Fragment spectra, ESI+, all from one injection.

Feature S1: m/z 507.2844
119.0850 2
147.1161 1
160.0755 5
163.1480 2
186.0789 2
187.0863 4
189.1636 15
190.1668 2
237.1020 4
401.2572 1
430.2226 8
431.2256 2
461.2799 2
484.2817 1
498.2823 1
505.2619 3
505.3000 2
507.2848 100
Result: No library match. Formula candidates: C30H39N2O5+ (score 0.90, explains 75%). If right, neutral C30H38N2O5, [M+H]+. Assuming C30H39N2O5+: assigned ions: 189.1636 C14H21+, 160.0755 C10H10NO+. Precursor loses CH2O2 to 461.2799. Eluted at 470 s.

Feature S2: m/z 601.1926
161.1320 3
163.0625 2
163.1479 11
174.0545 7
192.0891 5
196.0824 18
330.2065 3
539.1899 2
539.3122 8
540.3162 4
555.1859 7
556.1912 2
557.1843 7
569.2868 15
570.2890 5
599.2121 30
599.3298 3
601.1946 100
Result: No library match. No formula scored well. Precursor loses CH2O2 to 555.1859. Low-mass fragments fit 163.1479 C12H19+, 161.1320 C12H17+. Eluted at 469 s.

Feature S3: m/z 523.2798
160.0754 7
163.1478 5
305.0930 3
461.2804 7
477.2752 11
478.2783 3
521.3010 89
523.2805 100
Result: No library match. No formula scored well. Precursor loses CH2O2 to 477.2752. Low-mass fragments fit 163.1478 C12H19+. Eluted at 470 s.

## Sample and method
Sample origin: Dendrilla (sponge)
Extract: dichloromethane-methanol (1:1)
Setting: Solomon Islands
Material: frozen sponge tissue
Method: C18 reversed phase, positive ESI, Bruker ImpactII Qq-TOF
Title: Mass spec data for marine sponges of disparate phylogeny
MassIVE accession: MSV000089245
